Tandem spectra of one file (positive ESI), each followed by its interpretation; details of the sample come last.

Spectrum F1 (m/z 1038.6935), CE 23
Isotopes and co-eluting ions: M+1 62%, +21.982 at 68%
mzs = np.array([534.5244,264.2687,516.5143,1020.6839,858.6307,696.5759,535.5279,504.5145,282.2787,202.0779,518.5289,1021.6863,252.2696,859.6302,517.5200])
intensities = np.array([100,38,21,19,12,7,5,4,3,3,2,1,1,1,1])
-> Composition C53H100NO18+; not identified further. Much of the strong signal is not assigned to this ion. Elutes at 6.6 min.

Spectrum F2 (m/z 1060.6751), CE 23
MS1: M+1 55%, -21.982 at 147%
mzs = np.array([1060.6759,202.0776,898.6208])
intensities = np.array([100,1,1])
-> [M+Na]+ of C53H99NO18; a weak lead is iGb3Cer d18:1/17:0, CCCCCCCCCCCCCC=CC(O)C(COC1OC(CO)C(OC2OC(CO)C(O)C(OC3OC(CO)C(O)C(O)C3O)C2O)C(O)C1O)NC(=O)CCCCCCCCCCCCCCCC or something close to it. Class: Sphingolipids. Another ion of the same compound would help confirm this. Confidence 0.52. Elutes at 6.6 min.
Peak formulas, by exact mass: 202.0776 = C16H10+•; 898.6208 = C47H89NNaO13+; 1060.6759 = C53H99NNaO18+ precursor

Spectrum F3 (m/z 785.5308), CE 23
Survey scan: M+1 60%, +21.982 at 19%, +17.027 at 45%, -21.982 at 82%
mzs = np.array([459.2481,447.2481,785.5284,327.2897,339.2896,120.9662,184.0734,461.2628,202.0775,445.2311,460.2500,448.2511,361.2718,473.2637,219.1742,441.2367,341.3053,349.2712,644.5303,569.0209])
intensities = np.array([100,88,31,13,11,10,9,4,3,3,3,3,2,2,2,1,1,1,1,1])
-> Tentative composition C41H79NaO10P+. Elutes at 6.6 min.
Peak formulas, by exact mass: 327.2897 = C20H39O3+; 339.2896 = C21H39O3+; 447.2481 = C20H41NaO7P+; 459.2481 = C21H41NaO7P+; 461.2628 = C21H43NaO7P+; 785.5284 = C41H79NaO10P+ precursor

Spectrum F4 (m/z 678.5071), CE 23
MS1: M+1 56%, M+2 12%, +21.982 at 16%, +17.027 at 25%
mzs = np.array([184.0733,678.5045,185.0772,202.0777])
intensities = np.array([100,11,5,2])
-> Probably PC 28:0, C36H72NO8P, as [M+H]+. Confidence 0.72. Elutes at 6.6 min.
Peak formulas, by exact mass: 184.0733 = C5H15NO4P+; 678.5045 = C36H73NO8P+ precursor

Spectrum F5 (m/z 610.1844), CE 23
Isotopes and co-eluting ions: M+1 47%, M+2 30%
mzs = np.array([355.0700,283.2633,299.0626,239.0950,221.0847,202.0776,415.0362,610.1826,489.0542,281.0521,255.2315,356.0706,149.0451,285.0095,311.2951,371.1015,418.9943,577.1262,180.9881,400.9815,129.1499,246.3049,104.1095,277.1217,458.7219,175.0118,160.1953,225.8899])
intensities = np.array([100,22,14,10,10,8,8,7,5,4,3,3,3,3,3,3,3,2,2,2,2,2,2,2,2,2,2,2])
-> Likely siloxane background ion. Confidence 0.95. Elutes at 6.6 min.

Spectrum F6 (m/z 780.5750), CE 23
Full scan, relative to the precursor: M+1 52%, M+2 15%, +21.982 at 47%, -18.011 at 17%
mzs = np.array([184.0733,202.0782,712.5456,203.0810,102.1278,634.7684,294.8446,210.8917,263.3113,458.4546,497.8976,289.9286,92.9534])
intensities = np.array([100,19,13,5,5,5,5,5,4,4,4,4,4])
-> Tentative composition C41H83NO10P+. Another ion of the same compound would help confirm this. Confidence 0.76. Elutes at 6.6 min.
Peak formulas, by exact mass: 184.0733 = C5H15NO4P+

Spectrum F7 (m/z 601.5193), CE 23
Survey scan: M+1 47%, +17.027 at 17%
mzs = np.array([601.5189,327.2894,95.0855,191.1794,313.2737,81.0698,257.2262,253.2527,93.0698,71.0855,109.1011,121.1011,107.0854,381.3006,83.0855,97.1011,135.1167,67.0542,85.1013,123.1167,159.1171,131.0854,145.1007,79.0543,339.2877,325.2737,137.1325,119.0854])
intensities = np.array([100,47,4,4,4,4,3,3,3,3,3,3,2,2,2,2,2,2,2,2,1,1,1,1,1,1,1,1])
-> Tentative composition C39H69O4+. Confidence 0.75. Elutes at 6.6 min.
Peak formulas, by exact mass: 71.0855 = C5H11+; 81.0698 = C6H9+; 83.0855 = C6H11+; 93.0698 = C7H9+; 95.0855 = C7H11+; 97.1011 = C7H13+; 107.0854 = C8H11+; 109.1011 = C8H13+; 121.1011 = C9H13+; 135.1167 = C10H15+; 191.1794 = C14H23+; 253.2527 = C17H33O+; 257.2262 = C19H29+; 313.2737 = C19H37O3+; 327.2894 = C20H39O3+; 381.3006 = C23H41O4+; 601.5189 = C39H69O4+ precursor

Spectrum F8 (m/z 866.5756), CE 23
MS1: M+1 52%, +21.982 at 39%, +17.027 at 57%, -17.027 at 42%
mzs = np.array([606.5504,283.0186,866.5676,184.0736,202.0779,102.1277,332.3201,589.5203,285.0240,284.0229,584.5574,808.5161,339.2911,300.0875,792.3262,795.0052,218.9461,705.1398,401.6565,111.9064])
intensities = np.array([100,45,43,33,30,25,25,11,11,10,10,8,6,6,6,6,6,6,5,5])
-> Tentative composition C44H85NO13P+. Another ion of the same compound would help confirm this. Confidence 0.80. Elutes at 6.6 min.
Peak formulas, by exact mass: 184.0736 = C5H15NO4P+; 300.0875 = C16H14NO5+; 589.5203 = C38H69O4+; 866.5676 = C44H85NO13P+ precursor

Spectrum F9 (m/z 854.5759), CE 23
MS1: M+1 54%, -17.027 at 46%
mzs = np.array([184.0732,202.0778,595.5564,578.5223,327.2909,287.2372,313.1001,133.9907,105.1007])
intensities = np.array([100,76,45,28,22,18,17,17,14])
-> Tentative composition C43H85NO13P+. Another ion of the same compound would help confirm this. Confidence 0.90. Elutes at 6.6 min.
Peak formulas, by exact mass: 184.0732 = C5H15NO4P+; 287.2372 = C20H31O+

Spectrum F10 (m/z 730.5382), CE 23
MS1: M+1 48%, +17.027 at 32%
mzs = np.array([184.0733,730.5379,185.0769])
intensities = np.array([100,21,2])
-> Likely formula C40H76NO8P ([M+H]+, ion C40H77NO8P+). Class: Glycerophospholipids. Confidence 0.88. Elutes at 6.6 min.
Peak formulas, by exact mass: 184.0733 = C5H15NO4P+; 730.5379 = C40H77NO8P+ precursor

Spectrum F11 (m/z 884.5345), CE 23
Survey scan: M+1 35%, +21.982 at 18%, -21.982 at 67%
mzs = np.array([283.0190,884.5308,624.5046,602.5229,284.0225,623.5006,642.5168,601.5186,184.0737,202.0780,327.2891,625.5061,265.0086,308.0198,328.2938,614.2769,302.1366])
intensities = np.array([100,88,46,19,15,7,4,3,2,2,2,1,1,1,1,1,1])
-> Probably PI 36:3, C45H81O13P, as [M+Na]+. What was isolated is the M+1 isotope of that ion. Confidence 0.87. Elutes at 6.6 min.

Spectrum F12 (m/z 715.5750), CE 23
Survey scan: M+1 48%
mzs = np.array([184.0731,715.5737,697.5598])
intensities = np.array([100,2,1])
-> Probably SM 35:2;O2, C40H79N2O6P, as [M+H]+. Confidence 0.89. Elutes at 6.7 min.
Peak formulas, by exact mass: 184.0731 = C5H15NO4P+; 715.5737 = C40H80N2O6P+ precursor

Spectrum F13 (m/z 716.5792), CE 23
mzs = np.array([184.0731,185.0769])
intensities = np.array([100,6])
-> Probably SM 35:2;O2, C40H79N2O6P, as [M+H]+. What was isolated is the M+1 isotope of that ion. Confidence 0.78. The spectrum may be mixed. Elutes at 6.7 min.

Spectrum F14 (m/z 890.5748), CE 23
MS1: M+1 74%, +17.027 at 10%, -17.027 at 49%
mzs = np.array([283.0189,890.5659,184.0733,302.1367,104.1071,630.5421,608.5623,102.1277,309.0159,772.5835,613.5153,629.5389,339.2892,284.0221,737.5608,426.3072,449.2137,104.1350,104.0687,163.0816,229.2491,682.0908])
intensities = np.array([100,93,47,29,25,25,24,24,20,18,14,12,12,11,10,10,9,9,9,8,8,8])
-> No confident match or formula. Elutes at 6.7 min.

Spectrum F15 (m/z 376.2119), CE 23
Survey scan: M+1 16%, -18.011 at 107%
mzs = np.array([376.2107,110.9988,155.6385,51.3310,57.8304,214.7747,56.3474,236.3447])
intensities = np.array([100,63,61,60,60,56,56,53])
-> Tentative composition C21H30NO5+. Another ion of the same compound would help confirm this. Much of the strong signal is not assigned to this ion. Elutes at 6.7 min.

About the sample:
Sample origin: Homo sapiens
Mass spectrometer: Thermo Orbitrap Exploris 240
Preparation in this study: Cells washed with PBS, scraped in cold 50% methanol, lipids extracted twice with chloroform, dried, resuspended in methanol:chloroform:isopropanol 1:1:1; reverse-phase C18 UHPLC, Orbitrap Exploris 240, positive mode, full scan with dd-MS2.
This injection: material: cultured fibroblast cells; strain: HFF-hTERT fibroblasts; treatment: HCMV infection (TB40/E-GFP); time: 72 hours post infection
Project: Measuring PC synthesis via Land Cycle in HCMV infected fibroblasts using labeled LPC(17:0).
